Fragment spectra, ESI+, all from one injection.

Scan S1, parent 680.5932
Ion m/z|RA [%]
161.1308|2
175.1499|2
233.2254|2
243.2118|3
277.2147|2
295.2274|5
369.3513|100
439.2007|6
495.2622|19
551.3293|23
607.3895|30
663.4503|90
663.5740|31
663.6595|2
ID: Tentatively CCCc1oc(CCCCCCCCC(=O)OC2CCC3(C)C(=CCC4C3CCC3(C)C(C(C)CCCC(C)C)CCC43)C2)c(C)c1C or a related isomer (C45H74O3, [M+NH4]+). Observed at 9.9 min.

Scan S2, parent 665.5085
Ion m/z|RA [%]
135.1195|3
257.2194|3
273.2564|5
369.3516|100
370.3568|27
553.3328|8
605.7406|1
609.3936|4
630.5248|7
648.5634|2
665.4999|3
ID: Ranked ion formulas (unconfirmed): C38H69N2O7+, score 0.14. Observed at 10.7 min.

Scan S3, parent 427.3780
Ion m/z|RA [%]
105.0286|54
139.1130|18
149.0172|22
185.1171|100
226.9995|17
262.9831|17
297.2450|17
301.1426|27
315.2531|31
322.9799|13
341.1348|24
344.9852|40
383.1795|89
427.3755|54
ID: C26H51O4+; most likely C26H50O4 as [M+H]+. No structure assigned. Observed at 11.9 min.

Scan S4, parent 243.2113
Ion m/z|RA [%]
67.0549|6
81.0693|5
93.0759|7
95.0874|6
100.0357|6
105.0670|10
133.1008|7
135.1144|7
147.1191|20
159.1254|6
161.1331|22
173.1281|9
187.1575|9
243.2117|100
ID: Tentative composition C18H27+. This scan alone may not settle the call. Observed at 10.5 min.

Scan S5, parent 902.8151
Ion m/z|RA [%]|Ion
600.5057|18|
601.5090|46|C38H67NO4+•
602.5159|79|C38H68NO4+
603.5219|100|C38H69NO4+•
604.5287|91|C38H70NO4+
605.5322|57|
606.5438|6|C38H72NO4+
867.7646|6|
884.8384|10|
885.7706|77|
ID: Tentative composition C57H108NO6+. The call may need more than this one scan. Observed at 10.2 min.

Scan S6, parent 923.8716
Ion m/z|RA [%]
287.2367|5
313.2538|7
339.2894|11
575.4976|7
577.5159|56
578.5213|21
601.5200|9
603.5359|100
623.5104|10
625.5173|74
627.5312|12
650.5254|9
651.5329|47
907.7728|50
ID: Tentative composition C57H115N2O6+. Another ion of the same compound would help confirm this. Observed at 10.3 min.

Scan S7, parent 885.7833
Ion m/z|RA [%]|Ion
278.2892|1|
341.3029|2|C21H41O3+
527.4918|1|
545.4978|1|
601.5186|12|C39H69O4+
603.5340|11|C39H71O4+
605.5607|3|
619.5864|1|
629.5538|1|C41H73O4+
867.7607|2|
867.7891|2|
867.8162|1|
882.9268|1|
885.7864|100|C57H105O6+ (precursor)
ID: Tentative composition C57H105O6+. Another ion of the same compound would help confirm this. Observed at 10.6 min.

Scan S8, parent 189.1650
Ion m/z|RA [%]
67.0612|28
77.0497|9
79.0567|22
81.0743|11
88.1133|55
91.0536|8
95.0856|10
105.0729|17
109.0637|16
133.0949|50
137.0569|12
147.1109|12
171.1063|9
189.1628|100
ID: By mass alone: 95.0856 C7H11+, 91.0536 C7H7+. Observed at 10.9 min.

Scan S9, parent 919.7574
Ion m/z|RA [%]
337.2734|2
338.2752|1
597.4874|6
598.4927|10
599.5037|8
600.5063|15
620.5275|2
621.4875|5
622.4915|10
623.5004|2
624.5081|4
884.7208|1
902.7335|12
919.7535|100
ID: Composition C59H100NO6+; not identified further. The selected precursor is its M+1 isotope peak. Observed at 9.8 min.

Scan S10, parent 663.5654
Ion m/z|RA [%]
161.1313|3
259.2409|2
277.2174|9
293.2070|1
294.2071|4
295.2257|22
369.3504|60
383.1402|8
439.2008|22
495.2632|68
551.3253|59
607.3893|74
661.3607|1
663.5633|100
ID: C45H75O3+; most likely C45H74O3 as [M+H]+. No structure assigned. Observed at 9.4 min.

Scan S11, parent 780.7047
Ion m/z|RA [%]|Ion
184.0752|7|C12H10NO+
495.4322|6|
507.4064|6|
523.4734|4|
549.4937|16|
551.4929|10|
551.5170|7|
575.4957|5|
577.5180|100|C37H69O4+
577.5640|4|
597.4822|14|
721.4691|17|
745.6199|13|
763.6627|7|
ID: Tentative composition C48H94NO6+. Observed at 9.2 min.

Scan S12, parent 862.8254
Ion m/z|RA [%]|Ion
549.4846|2|
561.5233|8|C37H69O3+
563.5377|70|C37H71O3+
565.5531|50|C37H73O3+
575.5007|15|
577.5216|13|C37H69O4+
589.5497|100|
591.5682|19|C39H75O3+
603.5355|9|
605.5497|2|
617.5871|4|C41H77O3+
619.5924|1|
645.6187|3|
845.7981|16|C55H105O5+ (loss of NH3)
ID: Composition C55H108NO5+; not identified further. Observed at 11.0 min.

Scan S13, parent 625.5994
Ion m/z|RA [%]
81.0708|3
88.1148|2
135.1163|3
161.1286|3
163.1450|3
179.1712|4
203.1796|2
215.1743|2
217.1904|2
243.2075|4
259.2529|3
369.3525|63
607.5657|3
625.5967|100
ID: Ranked ion formulas (unconfirmed): C42H77N2O+, score 0.17. Observed at 10.9 min.

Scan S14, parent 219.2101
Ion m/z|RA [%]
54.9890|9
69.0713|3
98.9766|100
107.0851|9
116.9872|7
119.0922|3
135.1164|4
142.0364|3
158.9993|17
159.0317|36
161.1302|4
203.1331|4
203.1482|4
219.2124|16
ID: Tentative composition C16H27+. This scan alone may not settle the call. Much of the strong signal is not assigned to this ion. Observed at 10.5 min.

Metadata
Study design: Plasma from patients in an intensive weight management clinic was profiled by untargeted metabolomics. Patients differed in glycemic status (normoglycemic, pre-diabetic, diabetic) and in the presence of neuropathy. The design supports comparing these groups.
Sample: run type: pooled QC; method: reversed-phase LC-MS QTOF positive mode
Project: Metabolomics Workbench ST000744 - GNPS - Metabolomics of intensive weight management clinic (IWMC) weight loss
